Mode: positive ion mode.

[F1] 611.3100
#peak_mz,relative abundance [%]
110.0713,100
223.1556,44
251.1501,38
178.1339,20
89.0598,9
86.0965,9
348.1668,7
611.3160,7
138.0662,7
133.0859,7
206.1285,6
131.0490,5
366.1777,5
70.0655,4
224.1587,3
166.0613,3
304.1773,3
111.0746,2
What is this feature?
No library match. No confident formula. Small ions: 138.0662 C6H8N3O+, 133.0859 C6H13O3+, 110.0713 C5H8N3+, 89.0598 C4H9O2+, 86.0965 C5H12N+. Possible markers: 110.0713 (histidine immonium). Retention time: 130 s.

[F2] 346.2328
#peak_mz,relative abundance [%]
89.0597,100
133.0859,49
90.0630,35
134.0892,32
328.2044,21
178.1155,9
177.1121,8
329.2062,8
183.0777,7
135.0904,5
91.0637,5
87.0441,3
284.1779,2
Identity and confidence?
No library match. No confident formula. Small ions: 133.0859 C6H13O3+, 89.0597 C4H9O2+. Possible markers: 133.0859 (polyethylene glycol unit), 89.0597 (polyethylene glycol unit). Retention time: 132 s.

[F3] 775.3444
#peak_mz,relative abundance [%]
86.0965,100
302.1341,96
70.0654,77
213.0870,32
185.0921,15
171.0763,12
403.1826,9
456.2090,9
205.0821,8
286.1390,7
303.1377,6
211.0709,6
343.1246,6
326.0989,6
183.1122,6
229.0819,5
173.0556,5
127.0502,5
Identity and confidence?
C31H51N8O15+; most likely C31H50N8O15 as [M+H]+. No structure assigned. (p = 0.80). Retention time: 133 s.
Assigned peaks: 70.0654: C4H8N+; 86.0965: C5H12N+; 127.0502: C5H7N2O2+; 171.0763: C7H11N2O3+; 173.0556: C6H9N2O4+; 183.1122: C9H15N2O2+; 185.0921: C8H13N2O3+; 205.0821: C7H13N2O5+; 211.0709: C9H11N2O4+; 213.0870: C9H13N2O4+; 229.0819: C9H13N2O5+; 286.1390: C12H20N3O5+; 302.1341: C12H20N3O6+

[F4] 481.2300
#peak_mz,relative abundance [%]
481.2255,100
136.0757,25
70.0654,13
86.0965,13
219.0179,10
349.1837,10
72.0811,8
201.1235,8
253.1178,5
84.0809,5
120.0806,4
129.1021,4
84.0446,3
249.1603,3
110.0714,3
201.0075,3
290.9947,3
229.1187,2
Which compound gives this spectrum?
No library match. No confident formula. Small ions: 136.0757 C8H10NO+, 129.1021 C6H13N2O+, 120.0806 C8H10N+, 110.0714 C5H8N3+, 86.0965 C5H12N+, 84.0809 C5H10N+, 84.0446 C4H6NO+, 72.0811 C4H10N+, 70.0654 C4H8N+. Possible markers: 136.0757 (tyrosine immonium), 120.0806 (phenylalanine immonium), 86.0965 (leucine or isoleucine immonium). Retention time: 134 s.

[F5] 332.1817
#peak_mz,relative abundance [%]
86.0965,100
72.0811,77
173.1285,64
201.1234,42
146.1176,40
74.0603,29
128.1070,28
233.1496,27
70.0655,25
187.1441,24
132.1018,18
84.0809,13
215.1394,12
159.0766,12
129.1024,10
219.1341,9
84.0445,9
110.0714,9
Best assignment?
Tentative composition C14H26N3O6+. (p = 0.54). Retention time: 136 s.
Assigned peaks: 70.0655: C4H8N+; 72.0811: C4H10N+; 74.0603: C3H8NO+; 84.0445: C4H6NO+; 84.0809: C5H10N+; 86.0965: C5H12N+; 110.0714: C5H8N3+; 128.1070: C7H14NO+; 129.1024: C6H13N2O+; 132.1018: C6H14NO2+; 146.1176: C7H16NO2+; 159.0766: C6H11N2O3+; 173.1285: C8H17N2O2+; 187.1441: C9H19N2O2+; 201.1234: C9H17N2O3+; 215.1394: C10H19N2O3+; 219.1341: C9H19N2O4+; 233.1496: C10H21N2O4+ (C4H5NO2 lost)

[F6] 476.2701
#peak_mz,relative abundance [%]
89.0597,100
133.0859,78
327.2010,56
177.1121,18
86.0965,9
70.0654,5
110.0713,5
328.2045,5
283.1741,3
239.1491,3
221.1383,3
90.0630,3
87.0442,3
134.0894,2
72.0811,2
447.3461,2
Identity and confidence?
C19H42NO12+; most likely C19H38O12 as [M+NH4]+. No structure assigned. (p = 0.79). Retention time: 136 s.
Possible structures for C19H38O12 [M+NH4]+ (probability): OCCOCCOCCOCCOCCOCCOCCOC1OCC(O)C(O)C1O (in silico) (0.14); OCCOCCOCCOCCOCCOCCOCCOC1OC(CO)C(O)C1O (in silico) (0.03); not listed (0.83)
Assigned peaks: 89.0597: C4H9O2+; 133.0859: C6H13O3+; 177.1121: C8H17O4+; 327.2010: C14H31O8+

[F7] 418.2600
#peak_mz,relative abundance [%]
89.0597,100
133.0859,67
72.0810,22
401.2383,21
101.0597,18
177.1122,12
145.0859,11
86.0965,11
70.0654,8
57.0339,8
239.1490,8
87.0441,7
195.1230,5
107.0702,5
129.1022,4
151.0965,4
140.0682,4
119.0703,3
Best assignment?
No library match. Candidate ion formulas, none certain: C24H36NO5+ (score 0.16, explains 84%). Small ions: 145.0859 C7H13O3+, 133.0859 C6H13O3+, 107.0702 C4H11O3+, 101.0597 C5H9O2+, 89.0597 C4H9O2+, 87.0441 C4H7O2+, 86.0965 C5H12N+, 72.0810 C4H10N+, 70.0654 C4H8N+, 57.0339 C3H5O+. Possible markers: 133.0859 (polyethylene glycol unit), 89.0597 (polyethylene glycol unit). Retention time: 138 s.

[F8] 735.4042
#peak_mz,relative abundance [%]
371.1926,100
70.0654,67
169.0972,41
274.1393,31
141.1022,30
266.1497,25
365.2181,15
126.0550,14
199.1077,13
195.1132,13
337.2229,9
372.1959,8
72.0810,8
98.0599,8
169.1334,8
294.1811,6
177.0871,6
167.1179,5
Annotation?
Tentative composition C34H55N8O10+. (p = 0.78). Retention time: 138 s.
Assigned peaks: 70.0654: C4H8N+; 72.0810: C4H10N+; 98.0599: C5H8NO+; 126.0550: C6H8NO2+; 141.1022: C7H13N2O+; 167.1179: C9H15N2O+; 169.0972: C8H13N2O2+; 169.1334: C9H17N2O+; 177.0871: C6H13N2O4+; 195.1132: C10H15N2O2+; 199.1077: C9H15N2O3+; 266.1497: C13H20N3O3+; 274.1393: C11H20N3O5+; 294.1811: C15H24N3O3+

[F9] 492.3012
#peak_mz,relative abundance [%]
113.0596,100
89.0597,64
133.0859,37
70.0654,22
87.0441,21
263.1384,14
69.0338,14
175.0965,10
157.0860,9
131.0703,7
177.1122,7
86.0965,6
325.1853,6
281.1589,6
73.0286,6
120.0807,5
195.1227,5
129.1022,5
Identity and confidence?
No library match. No confident formula. Small ions: 157.0860 C8H13O3+, 133.0859 C6H13O3+, 131.0703 C6H11O3+, 120.0807 C8H10N+, 113.0596 C6H9O2+, 89.0597 C4H9O2+, 87.0441 C4H7O2+, 86.0965 C5H12N+, 73.0286 C3H5O2+, 70.0654 C4H8N+, 69.0338 C4H5O+. Possible markers: 133.0859 (polyethylene glycol unit), 89.0597 (polyethylene glycol unit), 70.0654 (proline immonium). Retention time: 142 s.

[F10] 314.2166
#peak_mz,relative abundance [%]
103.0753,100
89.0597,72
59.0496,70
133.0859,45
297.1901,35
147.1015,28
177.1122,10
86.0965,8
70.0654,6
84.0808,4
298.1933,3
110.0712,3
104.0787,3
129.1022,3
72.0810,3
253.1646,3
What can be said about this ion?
Likely hexaethylene glycol monomethyl ether, COCCOCCOCCOCCOCCOCCO (C13H28O7, [M+NH4]+). (p = 0.78). Retention time: 144 s.
Possible structures for C13H28O7 [M+NH4]+ (probability): hexaethylene glycol monomethyl ether, COCCOCCOCCOCCOCCOCCO (0.78); not listed (0.22)
Assigned peaks: 59.0496: C3H7O+; 89.0597: C4H9O2+; 103.0753: C5H11O2+ (*CCOCCOC); 133.0859: C6H13O3+; 147.1015: C7H15O3+ (*CCOCCOCCOC); 297.1901: C13H29O7+ (NH3 lost)

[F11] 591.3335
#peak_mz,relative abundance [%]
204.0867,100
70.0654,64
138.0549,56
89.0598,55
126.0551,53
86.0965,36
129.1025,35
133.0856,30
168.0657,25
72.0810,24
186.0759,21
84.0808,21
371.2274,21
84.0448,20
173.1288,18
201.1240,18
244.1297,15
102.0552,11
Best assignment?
C24H51N2O14+; most likely C24H47NO14 as [M+NH4]+. No structure assigned. Likely class: Organooxygen compounds. (p = 0.85). Retention time: 144 s.
Possible structures for C24H47NO14 [M+NH4]+ (probability): CC(=O)NC1C(OCCOCCOCCOCCOCCOCCOCCOCCO)OC(CO)C(O)C1O (in silico) (0.16); not listed (0.84)
Assigned peaks: 70.0654: C4H8N+; 72.0810: C4H10N+; 84.0448: C4H6NO+; 84.0808: C5H10N+; 86.0965: C5H12N+; 89.0598: C4H9O2+; 102.0552: C4H8NO2+; 126.0551: C6H8NO2+; 129.1025: C6H13N2O+; 133.0856: C6H13O3+; 138.0549: C7H8NO2+; 168.0657: C8H10NO3+; 173.1288: C8H17N2O2+; 186.0759: C8H12NO4+; 201.1240: C9H17N2O3+; 204.0867: C8H14NO5+; 371.2274: C16H35O9+

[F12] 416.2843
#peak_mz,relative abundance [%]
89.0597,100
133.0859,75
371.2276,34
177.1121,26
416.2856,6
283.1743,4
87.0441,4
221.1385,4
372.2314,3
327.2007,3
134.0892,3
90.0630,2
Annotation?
C18H42NO9+; most likely C18H38O9 as [M+NH4]+. No structure assigned. (p = 0.84). Retention time: 144 s.
Possible structures for C18H38O9 [M+NH4]+ (probability): 3,6,9,12,15,18,21,24-octaoxahexacosan-1-ol, CCOCCOCCOCCOCCOCCOCCOCCOCCO (0.41); not listed (0.59)
Assigned peaks: 89.0597: C4H9O2+; 133.0859: C6H13O3+; 177.1121: C8H17O4+; 371.2276: C16H35O9+ (C2H7N lost); 416.2856: C18H42NO9+ (precursor)

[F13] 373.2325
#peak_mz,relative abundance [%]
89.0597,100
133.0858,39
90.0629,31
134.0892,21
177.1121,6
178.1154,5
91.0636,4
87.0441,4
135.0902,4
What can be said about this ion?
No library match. No confident formula. Small ions: 133.0858 C6H13O3+, 89.0597 C4H9O2+. Possible markers: 133.0858 (polyethylene glycol unit), 89.0597 (polyethylene glycol unit). Retention time: 145 s.

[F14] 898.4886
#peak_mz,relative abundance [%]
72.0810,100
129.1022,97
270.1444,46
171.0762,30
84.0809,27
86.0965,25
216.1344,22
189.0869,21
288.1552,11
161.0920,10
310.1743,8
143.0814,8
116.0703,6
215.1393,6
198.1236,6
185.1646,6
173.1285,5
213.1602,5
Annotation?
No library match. No confident formula. Small ions: 171.0762 C7H11N2O3+, 161.0920 C6H13N2O3+, 143.0814 C6H11N2O2+, 129.1022 C6H13N2O+, 116.0703 C5H10NO2+, 86.0965 C5H12N+, 84.0809 C5H10N+, 72.0810 C4H10N+. Possible markers: 86.0965 (leucine or isoleucine immonium), 84.0809 (lysine or pipecolate immonium). Retention time: 150 s.

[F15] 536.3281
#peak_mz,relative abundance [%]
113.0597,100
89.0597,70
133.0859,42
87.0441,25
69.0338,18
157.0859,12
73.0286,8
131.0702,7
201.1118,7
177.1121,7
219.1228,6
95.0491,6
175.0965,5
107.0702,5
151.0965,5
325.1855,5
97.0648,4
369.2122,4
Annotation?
C22H50NO13+; most likely C22H46O13 as [M+NH4]+. No structure assigned. (p = 0.79). Retention time: 150 s.
Assigned peaks: 69.0338: C4H5O+; 73.0286: C3H5O2+; 87.0441: C4H7O2+; 89.0597: C4H9O2+; 95.0491: C6H7O+; 97.0648: C6H9O+; 107.0702: C4H11O3+; 113.0597: C6H9O2+; 131.0702: C6H11O3+; 133.0859: C6H13O3+; 151.0965: C6H15O4+; 157.0859: C8H13O3+; 175.0965: C8H15O4+; 177.1121: C8H17O4+; 201.1118: C10H17O4+; 219.1228: C10H19O5+

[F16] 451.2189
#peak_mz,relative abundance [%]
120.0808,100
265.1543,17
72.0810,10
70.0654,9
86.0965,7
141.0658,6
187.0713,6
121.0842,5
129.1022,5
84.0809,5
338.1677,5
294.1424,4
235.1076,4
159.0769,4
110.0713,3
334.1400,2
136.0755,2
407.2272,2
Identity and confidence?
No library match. Candidate ion formulas, none certain: C21H31N4O7+ (score 0.24, explains 96%). Small ions: 141.0658 C6H9N2O2+, 129.1022 C6H13N2O+, 120.0808 C8H10N+, 86.0965 C5H12N+, 84.0809 C5H10N+, 72.0810 C4H10N+, 70.0654 C4H8N+. Possible markers: 120.0808 (phenylalanine immonium). Retention time: 153 s.

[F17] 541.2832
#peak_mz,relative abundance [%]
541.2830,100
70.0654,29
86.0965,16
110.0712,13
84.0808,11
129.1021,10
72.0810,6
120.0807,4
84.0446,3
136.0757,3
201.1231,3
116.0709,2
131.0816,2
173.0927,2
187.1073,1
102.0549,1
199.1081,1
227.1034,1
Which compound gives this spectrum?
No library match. No confident formula. Small ions: 136.0757 C8H10NO+, 131.0816 C5H11N2O2+, 129.1021 C6H13N2O+, 120.0807 C8H10N+, 116.0709 C5H10NO2+, 110.0712 C5H8N3+, 86.0965 C5H12N+, 84.0808 C5H10N+, 84.0446 C4H6NO+, 72.0810 C4H10N+, 70.0654 C4H8N+. Possible markers: 110.0712 (histidine immonium), 86.0965 (leucine or isoleucine immonium), 84.0808 (lysine or pipecolate immonium). Retention time: 153 s.

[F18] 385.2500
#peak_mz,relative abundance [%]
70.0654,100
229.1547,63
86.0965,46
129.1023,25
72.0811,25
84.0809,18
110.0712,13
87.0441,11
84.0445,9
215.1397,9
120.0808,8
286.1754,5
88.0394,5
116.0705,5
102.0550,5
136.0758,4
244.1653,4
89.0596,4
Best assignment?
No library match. Candidate ion formulas, none certain: C23H33N2O3+ (score 0.11, explains 87%). Small ions: 129.1023 C6H13N2O+, 120.0808 C8H10N+, 116.0705 C5H10NO2+, 110.0712 C5H8N3+, 88.0394 C3H6NO2+, 87.0441 C4H7O2+, 86.0965 C5H12N+, 84.0809 C5H10N+, 84.0445 C4H6NO+, 72.0811 C4H10N+, 70.0654 C4H8N+. Possible markers: 86.0965 (leucine or isoleucine immonium), 84.0809 (lysine or pipecolate immonium), 70.0654 (proline immonium). Retention time: 155 s.

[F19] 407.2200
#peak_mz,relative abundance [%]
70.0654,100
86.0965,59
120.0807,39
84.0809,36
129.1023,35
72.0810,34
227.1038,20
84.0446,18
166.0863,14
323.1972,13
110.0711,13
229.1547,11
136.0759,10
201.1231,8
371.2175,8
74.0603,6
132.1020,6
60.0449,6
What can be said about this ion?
C18H35N2O6S+; most likely C18H34N2O6S as [M+H]+. No structure assigned. This scan alone may not settle the call. (p = 0.71). Retention time: 155 s.
Possible structures for C18H34N2O6S [M+H]+ (probability): CCCCCC(CC(=O)OC(CC(=O)[O-])C[N+](C)(C)C)SCC(N)C(=O)O (in silico) (0.12); not listed (0.88)
Assigned peaks: 60.0449: C2H6NO+; 70.0654: C4H8N+; 72.0810: C4H10N+; 74.0603: C3H8NO+; 84.0446: C4H6NO+; 84.0809: C5H10N+; 86.0965: C5H12N+; 120.0807: C8H10N+; 129.1023: C6H13N2O+; 132.1020: C6H14NO2+; 136.0759: C8H10NO+; 166.0863: C9H12NO2+; 201.1231: C9H17N2O3+; 229.1547: C11H21N2O3+; 323.1972: C17H27N2O4+ (CH8O2S lost); 371.2175: C18H31N2O6+ (H4S lost)

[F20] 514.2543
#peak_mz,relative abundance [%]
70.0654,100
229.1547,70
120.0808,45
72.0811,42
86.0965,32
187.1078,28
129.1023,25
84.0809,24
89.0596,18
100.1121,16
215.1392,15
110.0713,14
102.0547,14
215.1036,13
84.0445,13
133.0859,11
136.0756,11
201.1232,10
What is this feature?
Tentative composition C27H36N3O7+. (p = 0.53). Retention time: 156 s.
Assigned peaks: 70.0654: C4H8N+; 72.0811: C4H10N+; 84.0445: C4H6NO+; 84.0809: C5H10N+; 86.0965: C5H12N+; 100.1121: C6H14N+; 102.0547: C4H8NO2+; 110.0713: C5H8N3+; 120.0808: C8H10N+; 129.1023: C6H13N2O+; 136.0756: C8H10NO+; 187.1078: C8H15N2O3+; 201.1232: C9H17N2O3+; 215.1036: C9H15N2O4+; 215.1392: C10H19N2O3+; 229.1547: C11H21N2O3+

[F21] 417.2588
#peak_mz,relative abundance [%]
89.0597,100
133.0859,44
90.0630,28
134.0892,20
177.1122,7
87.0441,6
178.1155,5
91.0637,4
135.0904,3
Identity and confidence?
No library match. Candidate ion formulas, none certain: C20H37N2O7+ (score 0.25, explains 60%). Small ions: 133.0859 C6H13O3+, 89.0597 C4H9O2+, 87.0441 C4H7O2+. Possible markers: 133.0859 (polyethylene glycol unit), 89.0597 (polyethylene glycol unit). Retention time: 156 s.

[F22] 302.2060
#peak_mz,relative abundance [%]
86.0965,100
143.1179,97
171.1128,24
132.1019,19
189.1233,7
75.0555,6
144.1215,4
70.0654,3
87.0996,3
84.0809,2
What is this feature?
[M+H]+ of C14H27N3O4; a weak lead is Gly-Leu-Ile, CCC(C)C(NC(=O)C(CC(C)C)NC(=O)CN)C(=O)O or something close to it. (p = 0.50). Retention time: 157 s.
Possible structures for C14H27N3O4 [M+H]+ (probability): Gly-Ile-Ile, CCC(C)C(NC(=O)C(NC(=O)CN)C(C)CC)C(=O)O (0.17); Gly-Leu-Ile, CCC(C)C(NC(=O)C(CC(C)C)NC(=O)CN)C(=O)O (0.05); Gly-Ile-Leu, CCC(C)C(NC(=O)CN)C(=O)NC(CC(C)C)C(=O)O (0.04); not listed (0.74)
Assigned peaks: 75.0555: C2H7N2O+; 86.0965: C5H12N+; 132.1019: C6H14NO2+; 143.1179: C7H15N2O+; 171.1128: C8H15N2O2+; 189.1233: C8H17N2O3+

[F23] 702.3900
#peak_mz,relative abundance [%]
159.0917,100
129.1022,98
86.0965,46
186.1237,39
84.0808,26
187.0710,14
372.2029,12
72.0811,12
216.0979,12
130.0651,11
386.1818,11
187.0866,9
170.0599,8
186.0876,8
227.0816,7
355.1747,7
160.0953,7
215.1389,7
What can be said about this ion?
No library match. No confident formula. Small ions: 159.0917 C10H11N2+, 130.0651 C9H8N+, 129.1022 C6H13N2O+, 86.0965 C5H12N+, 84.0808 C5H10N+, 72.0811 C4H10N+. Possible markers: 159.0917 (tryptophan immonium), 86.0965 (leucine or isoleucine immonium), 84.0808 (lysine or pipecolate immonium). Retention time: 159 s.

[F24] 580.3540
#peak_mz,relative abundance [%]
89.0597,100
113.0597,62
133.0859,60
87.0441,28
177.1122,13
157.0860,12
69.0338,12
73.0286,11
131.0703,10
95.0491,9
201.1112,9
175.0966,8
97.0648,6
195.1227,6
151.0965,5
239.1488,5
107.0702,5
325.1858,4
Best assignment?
Tentative composition C24H54NO14+. Likely class: Organooxygen compounds. (p = 0.66). Retention time: 160 s.
Possible structures for C24H50O14 [M+NH4]+ (probability): OCCOCCOCCOCCOCCOCCOCCOCCOCCOCCOCCOCCOO (0.20); OCCOCCOCCOCCOCCOCCOOCCOCCOCCOCCOCCOCCO (0.04); not listed (0.76)
Assigned peaks: 69.0338: C4H5O+; 73.0286: C3H5O2+; 87.0441: C4H7O2+; 89.0597: C4H9O2+; 95.0491: C6H7O+; 97.0648: C6H9O+; 107.0702: C4H11O3+; 113.0597: C6H9O2+; 131.0703: C6H11O3+; 133.0859: C6H13O3+; 151.0965: C6H15O4+; 157.0860: C8H13O3+; 175.0966: C8H15O4+; 177.1122: C8H17O4+; 195.1227: C8H19O5+; 201.1112: C10H17O4+; 239.1488: C10H23O6+

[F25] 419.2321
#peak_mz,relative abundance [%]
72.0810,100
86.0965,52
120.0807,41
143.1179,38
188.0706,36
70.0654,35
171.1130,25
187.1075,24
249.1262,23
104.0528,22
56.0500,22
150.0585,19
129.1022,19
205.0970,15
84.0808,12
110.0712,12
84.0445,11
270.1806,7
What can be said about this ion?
C18H35N4O5S+; most likely C18H34N4O5S as [M+H]+. No structure assigned. This scan alone may not settle the call. (p = 0.91). Retention time: 161 s.
Possible structures for C18H34N4O5S [M+H]+ (probability): CCC(C)C(NC(=O)CN)C(=O)NC(C(=O)NC(CCSC)C(=O)O)C(C)C (in silico) (0.17); not listed (0.83)
Assigned peaks: 56.0500: C3H6N+; 70.0654: C4H8N+; 72.0810: C4H10N+; 84.0445: C4H6NO+; 84.0808: C5H10N+; 86.0965: C5H12N+; 104.0528: C4H10NS+; 110.0712: C5H8N3+; 120.0807: C8H10N+; 129.1022: C6H13N2O+; 143.1179: C7H15N2O+; 150.0585: C5H12NO2S+; 171.1130: C8H15N2O2+; 187.1075: C8H15N2O3+; 188.0706: C11H10NO2+; 205.0970: C11H13N2O2+; 249.1262: C10H21N2O3S+; 270.1806: C13H24N3O3+

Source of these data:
Sample origin: Homo sapiens
Acquired on: Q Exactive
Preparation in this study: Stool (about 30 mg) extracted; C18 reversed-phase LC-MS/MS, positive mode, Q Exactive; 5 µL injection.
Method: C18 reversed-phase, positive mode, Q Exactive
Clinical group: inflammatory bowel disease
Material: feces
Dataset: SEED - Hyperbaric
Keywords: stool
Repository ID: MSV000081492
